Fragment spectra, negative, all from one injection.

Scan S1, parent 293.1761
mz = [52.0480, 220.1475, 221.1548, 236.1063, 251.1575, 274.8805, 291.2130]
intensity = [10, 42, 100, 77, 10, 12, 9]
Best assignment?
Ranked ion formulas (unconfirmed): C17H25O4- (score 0.86, explains 66%). Retention 10.0 min. Energy setting: 77.

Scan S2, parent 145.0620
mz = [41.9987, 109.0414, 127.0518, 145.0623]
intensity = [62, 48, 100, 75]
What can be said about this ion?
Likely Glutamine, NC(=O)CCC(N)C(=O)O (C5H10N2O3, [M-H]-). Retention 10.0 min. Energy setting: 77.
Peaks:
- 41.9987 = CNO- cyanate
- 109.0414 = C5H5N2O-
- 127.0518 = C5H7N2O2-
- 145.0623 = C5H9N2O3- (precursor)
Candidates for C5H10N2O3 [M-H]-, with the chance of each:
- Glutamine, NC(=O)CCC(N)C(=O)O (0.73)
- Isoglutamine, NC(=O)C(N)CCC(=O)O (0.04)
- 2-(2-hydroxyethyl)propanediamide, NC(=O)C(CCO)C(N)=O (0.04)
- something else (0.19)

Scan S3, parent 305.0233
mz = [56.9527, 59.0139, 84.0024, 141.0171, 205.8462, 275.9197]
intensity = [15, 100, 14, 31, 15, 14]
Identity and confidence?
Reads as salt cluster ion (C8H12O8Na3-). A better scan would help confirm this. Retention 10.0 min. Energy setting: 77.

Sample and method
Organism: Escherichia coli
Acquired on: Thermo Orbitrap Exploris 240
Preparation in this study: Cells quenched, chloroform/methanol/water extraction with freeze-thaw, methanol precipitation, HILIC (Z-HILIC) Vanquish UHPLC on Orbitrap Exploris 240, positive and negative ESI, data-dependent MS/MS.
This injection: dose: 4x MIC; time: 2 h; material: bacterial cell pellet; strain: clinical isolate
Dataset: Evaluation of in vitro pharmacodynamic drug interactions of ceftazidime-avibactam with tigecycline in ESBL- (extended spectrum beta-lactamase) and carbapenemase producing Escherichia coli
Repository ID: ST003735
